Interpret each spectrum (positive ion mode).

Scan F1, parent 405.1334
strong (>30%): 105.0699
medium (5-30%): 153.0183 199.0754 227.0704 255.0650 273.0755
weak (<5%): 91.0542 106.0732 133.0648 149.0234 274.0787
Best ion formula, uncertain: C24H21O6+. (p = 0.74). Retention 264 s.
Annotated peaks: m/z 91.0542 C7H7+; m/z 105.0699 C8H9+; m/z 133.0648 C9H9O+; m/z 149.0234 C8H5O3+; m/z 153.0183 C7H5O4+; m/z 199.0754 C13H11O2+; m/z 227.0704 C14H11O3+ loss of C10H10O3; m/z 255.0650 C15H11O4+ loss of C9H10O2; m/z 273.0755 C15H13O5+ loss of C9H8O

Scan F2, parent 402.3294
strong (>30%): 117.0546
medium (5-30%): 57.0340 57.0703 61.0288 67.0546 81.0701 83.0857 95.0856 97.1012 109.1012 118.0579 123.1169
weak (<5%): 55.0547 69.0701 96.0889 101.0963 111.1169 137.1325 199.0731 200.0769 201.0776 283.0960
Small ions: 123.1169 C9H15+, 117.0546 C5H9O3+, 109.1012 C8H13+, 97.1012 C7H13+, 95.0856 C7H11+, 83.0857 C6H11+, 81.0701 C6H9+, 67.0546 C5H7+, 61.0288 C2H5O2+, 57.0703 C4H9+, 57.0340 C3H5O+. Retention 271 s.

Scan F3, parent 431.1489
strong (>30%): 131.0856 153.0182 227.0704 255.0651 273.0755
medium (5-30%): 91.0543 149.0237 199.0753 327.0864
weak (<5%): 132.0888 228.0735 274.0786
Ranked ion formulas (unconfirmed): C26H23O6+ 0.69; C18H27N2O8S+ 0.25. If C26H23O6+: main product ions: 327.0864 C18H15O6+, 273.0755 C15H13O5+, 255.0651 C15H11O4+, 227.0704 C14H11O3+, 199.0753 C13H11O2+, 153.0182 C7H5O4+, 149.0237 C8H5O3+, 131.0856 C10H11+, 91.0543 C7H7+. Retention 276 s.

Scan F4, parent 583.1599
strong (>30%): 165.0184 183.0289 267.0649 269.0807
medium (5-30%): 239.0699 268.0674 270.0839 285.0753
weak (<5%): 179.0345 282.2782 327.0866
Ranked ion formulas (unconfirmed): C25H31N2O12S+ 0.40. Retention 277 s.

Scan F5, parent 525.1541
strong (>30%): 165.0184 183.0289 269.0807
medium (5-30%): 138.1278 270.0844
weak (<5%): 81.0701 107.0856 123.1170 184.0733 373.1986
Best ion formula, uncertain: C31H25O8+. (p = 0.87). Retention 284 s.
Annotated peaks: m/z 165.0184 C8H5O4+; m/z 183.0289 C8H7O5+; m/z 269.0807 C16H13O4+

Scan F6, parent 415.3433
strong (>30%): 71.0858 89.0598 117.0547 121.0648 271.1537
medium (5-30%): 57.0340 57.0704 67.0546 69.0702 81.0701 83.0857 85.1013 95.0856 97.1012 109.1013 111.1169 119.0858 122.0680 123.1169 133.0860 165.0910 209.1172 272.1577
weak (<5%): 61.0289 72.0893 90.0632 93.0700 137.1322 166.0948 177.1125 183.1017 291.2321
Small ions: 123.1169 C9H15+, 119.0858 C9H11+, 117.0547 C5H9O3+, 111.1169 C8H15+, 109.1013 C8H13+, 97.1012 C7H13+, 95.0856 C7H11+, 89.0598 C4H9O2+, 85.1013 C6H13+, 83.0857 C6H11+, 81.0701 C6H9+, 71.0858 C5H11+, 69.0702 C5H9+, 67.0546 C5H7+, 57.0704 C4H9+, 57.0340 C3H5O+. Possible markers: 89.0598 (polyethylene glycol unit). Retention 286 s.

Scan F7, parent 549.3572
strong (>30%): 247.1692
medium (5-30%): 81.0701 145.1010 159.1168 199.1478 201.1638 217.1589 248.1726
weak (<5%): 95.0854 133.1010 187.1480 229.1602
Best ion formula, uncertain: C35H49O5+. (p = 0.78). Retention 290 s.
Annotated peaks: m/z 81.0701 C6H9+; m/z 133.1010 C10H13+; m/z 145.1010 C11H13+; m/z 159.1168 C12H15+; m/z 187.1480 C14H19+; m/z 199.1478 C15H19+; m/z 201.1638 C15H21+; m/z 217.1589 C15H21O+; m/z 247.1692 C16H23O2+

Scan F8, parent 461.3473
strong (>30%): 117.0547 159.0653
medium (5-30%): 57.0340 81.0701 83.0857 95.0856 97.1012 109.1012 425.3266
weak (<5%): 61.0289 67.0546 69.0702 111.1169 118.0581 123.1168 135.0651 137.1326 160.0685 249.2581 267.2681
Best ion formula, uncertain: C25H49O7+. Retention 293 s.
Annotated peaks: m/z 57.0340 C3H5O+; m/z 81.0701 C6H9+; m/z 83.0857 C6H11+; m/z 95.0856 C7H11+; m/z 97.1012 C7H13+; m/z 109.1012 C8H13+; m/z 117.0547 C5H9O3+; m/z 123.1168 C9H15+; m/z 159.0653 C7H11O4+; m/z 425.3266 C25H45O5+ loss of 2 H2O

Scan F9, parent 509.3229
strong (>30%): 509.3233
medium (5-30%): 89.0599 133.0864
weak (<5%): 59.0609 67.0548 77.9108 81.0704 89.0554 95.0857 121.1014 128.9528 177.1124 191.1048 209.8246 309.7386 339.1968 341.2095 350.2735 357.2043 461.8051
Best ion formula, uncertain: C30H46NaO5+. (p = 0.65). Retention 305 s.
Annotated peaks: m/z 67.0548 C5H7+; m/z 81.0704 C6H9+; m/z 95.0857 C7H11+; m/z 121.1014 C9H13+; m/z 191.1048 C10H16NaO2+; m/z 339.1968 C22H27O3+ loss of C8H19NaO2; m/z 341.2095 C20H30NaO3+ loss of C10H16O2; m/z 357.2043 C20H30NaO4+ loss of C10H16O; m/z 509.3233 precursor

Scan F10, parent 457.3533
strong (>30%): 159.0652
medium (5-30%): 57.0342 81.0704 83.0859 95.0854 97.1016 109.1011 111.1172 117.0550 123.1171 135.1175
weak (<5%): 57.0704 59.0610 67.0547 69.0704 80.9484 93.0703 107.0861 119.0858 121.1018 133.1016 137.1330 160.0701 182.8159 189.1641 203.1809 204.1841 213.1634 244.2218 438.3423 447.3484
Ranked ion formulas (unconfirmed): C26H49O6+ 0.82. The first would be C26H48O6 as [M+H]+. If C26H49O6+: fragment formulas: 159.0652 C7H11O4+, 137.1330 C10H17+, 135.1175 C10H15+, 123.1171 C9H15+, 119.0858 C9H11+, 117.0550 C5H9O3+, 111.1172 C8H15+, 109.1011 C8H13+, 97.1016 C7H13+, 95.0854 C7H11+, 83.0859 C6H11+, 81.0704 C6H9+, 67.0547 C5H7+, 57.0342 C3H5O+. Retention 307 s.

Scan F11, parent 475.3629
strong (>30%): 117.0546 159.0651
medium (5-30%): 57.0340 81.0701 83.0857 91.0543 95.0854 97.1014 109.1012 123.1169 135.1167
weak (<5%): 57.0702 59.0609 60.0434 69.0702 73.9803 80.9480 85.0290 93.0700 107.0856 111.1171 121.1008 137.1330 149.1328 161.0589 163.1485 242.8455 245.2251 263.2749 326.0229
Best ion formula, uncertain: C26H51O7+. Retention 307 s.
Annotated peaks: m/z 57.0340 C3H5O+; m/z 81.0701 C6H9+; m/z 83.0857 C6H11+; m/z 91.0543 C7H7+; m/z 95.0854 C7H11+; m/z 97.1014 C7H13+; m/z 109.1012 C8H13+; m/z 117.0546 C5H9O3+; m/z 123.1169 C9H15+; m/z 135.1167 C10H15+; m/z 149.1328 C11H17+; m/z 159.0651 C7H11O4+; m/z 163.1485 C12H19+

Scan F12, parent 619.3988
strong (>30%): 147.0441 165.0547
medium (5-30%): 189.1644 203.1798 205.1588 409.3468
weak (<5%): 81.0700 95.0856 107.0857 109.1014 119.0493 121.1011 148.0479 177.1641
[M+H]+ of C39H54O6; a weak lead is 3-O-cis-Coumaroylmaslinic acid, CC1(C)CCC2(C(=O)O)CCC3(C)C(=CCC4C5(C)CC(O)C(OC(=O)C=Cc6ccc(O)cc6)C(C)(C)C5CCC43C)C2C1 or something close to it. Likely class: Prenol lipids. (p = 0.52). Retention 310 s.
Possible structures for C39H54O6 [M+H]+ (probability): 3-O-cis-Coumaroylmaslinic acid, CC1(C)CCC2(C(=O)O)CCC3(C)C(=CCC4C5(C)CC(O)C(OC(=O)C=Cc6ccc(O)cc6)C(C)(C)C5CCC43C)C2C1 (0.19); CC1CCC2(C(=O)O)CCC3(C)C(=CCC4C5(C)CC(O)C(OC(=O)C=Cc6ccc(O)cc6)C(C)(C)C5CCC43C)C2C1C (0.08); none of these (0.73)
Annotated peaks: m/z 95.0856 C7H11+; m/z 119.0493 C8H7O+; m/z 147.0441 C9H7O2+; m/z 165.0547 C9H9O3+; m/z 177.1641 C13H21+; m/z 189.1644 C14H21+; m/z 203.1798 C15H23+; m/z 205.1588 C14H21O+; m/z 409.3468 C29H45O+

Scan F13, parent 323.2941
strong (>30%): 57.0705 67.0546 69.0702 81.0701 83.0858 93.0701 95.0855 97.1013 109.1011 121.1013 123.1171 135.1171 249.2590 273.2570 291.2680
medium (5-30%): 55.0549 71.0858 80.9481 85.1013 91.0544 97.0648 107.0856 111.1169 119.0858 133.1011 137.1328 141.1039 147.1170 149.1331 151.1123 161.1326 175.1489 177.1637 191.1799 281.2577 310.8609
A weak lead: FA 20:1;O methyl ester, C21H40O3, [M+H-H2O]+. (p = 0.51). Retention 313 s.
Annotated peaks: m/z 55.0549 C4H7+; m/z 57.0705 C4H9+; m/z 67.0546 C5H7+; m/z 69.0702 C5H9+; m/z 71.0858 C5H11+; m/z 81.0701 C6H9+; m/z 83.0858 C6H11+; m/z 85.1013 C6H13+; m/z 91.0544 C7H7+; m/z 93.0701 C7H9+; m/z 95.0855 C7H11+; m/z 97.0648 C6H9O+; m/z 97.1013 C7H13+; m/z 107.0856 C8H11+; m/z 109.1011 C8H13+; m/z 111.1169 C8H15+; m/z 119.0858 C9H11+; m/z 121.1013 C9H13+; m/z 123.1171 C9H15+; m/z 133.1011 C10H13+ loss of C11H26O2; m/z 135.1171 C10H15+ loss of C11H24O2; m/z 137.1328 C10H17+ loss of C11H22O2; m/z 147.1170 C11H15+ loss of C10H24O2; m/z 149.1331 C11H17+ loss of C10H22O2; m/z 151.1123 C10H15O+ loss of C11H24O; m/z 161.1326 C12H17+ loss of C9H22O2; m/z 175.1489 C13H19+ loss of C8H20O2; m/z 177.1637 C13H21+ loss of C8H18O2; m/z 191.1799 C14H23+ loss of C7H16O2; m/z 249.2590 C18H33+ loss of C3H6O2; m/z 273.2570 C20H33+ loss of CH6O2; m/z 291.2680 C20H35O+ loss of CH4O

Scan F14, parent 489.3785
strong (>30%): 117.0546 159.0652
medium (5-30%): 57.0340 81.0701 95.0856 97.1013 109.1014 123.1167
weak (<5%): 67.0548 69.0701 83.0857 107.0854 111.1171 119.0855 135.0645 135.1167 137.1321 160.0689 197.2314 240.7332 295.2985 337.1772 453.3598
Ranked ion formulas (unconfirmed): C27H53O7+ 0.82. The first would be C27H52O7 as [M+H]+. If C27H53O7+: fragments: 159.0652 C7H11O4+, 123.1167 C9H15+, 117.0546 C5H9O3+, 111.1171 C8H15+, 109.1014 C8H13+, 97.1013 C7H13+, 95.0856 C7H11+, 81.0701 C6H9+, 69.0701 C5H9+, 67.0548 C5H7+, 57.0340 C3H5O+. Retention 320 s.

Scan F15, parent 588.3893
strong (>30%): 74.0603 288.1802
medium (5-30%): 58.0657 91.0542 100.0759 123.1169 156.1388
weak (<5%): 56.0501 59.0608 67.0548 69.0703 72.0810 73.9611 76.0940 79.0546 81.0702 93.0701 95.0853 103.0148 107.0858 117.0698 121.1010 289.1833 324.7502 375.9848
Best ion formula, uncertain: C34H54NO7+. (p = 0.76). Retention 334 s.
Annotated peaks: m/z 58.0657 C3H8N+; m/z 69.0703 C5H9+; m/z 74.0603 C3H8NO+; m/z 81.0702 C6H9+; m/z 91.0542 C7H7+; m/z 100.0759 C5H10NO+; m/z 107.0858 C8H11+; m/z 123.1169 C9H15+; m/z 156.1388 C9H18NO+; m/z 288.1802 C14H26NO5+

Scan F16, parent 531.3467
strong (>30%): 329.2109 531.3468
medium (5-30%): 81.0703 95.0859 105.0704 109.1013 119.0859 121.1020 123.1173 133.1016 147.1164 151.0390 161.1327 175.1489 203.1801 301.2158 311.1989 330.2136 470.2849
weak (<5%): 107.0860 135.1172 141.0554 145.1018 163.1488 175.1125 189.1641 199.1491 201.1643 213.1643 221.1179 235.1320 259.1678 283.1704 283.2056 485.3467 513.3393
Small ions: 161.1327 C12H17+, 147.1164 C11H15+, 133.1016 C10H13+, 123.1173 C9H15+, 121.1020 C9H13+, 119.0859 C9H11+, 109.1013 C8H13+, 105.0704 C8H9+, 95.0859 C7H11+, 81.0703 C6H9+. Retention 342 s.

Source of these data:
Source given for the study: environmental samples
Acquired on: Q Exactive
Preparation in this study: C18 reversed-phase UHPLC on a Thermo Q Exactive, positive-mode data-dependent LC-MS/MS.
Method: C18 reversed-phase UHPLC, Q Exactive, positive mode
Study: EMP 500 Metabolomics
Tags: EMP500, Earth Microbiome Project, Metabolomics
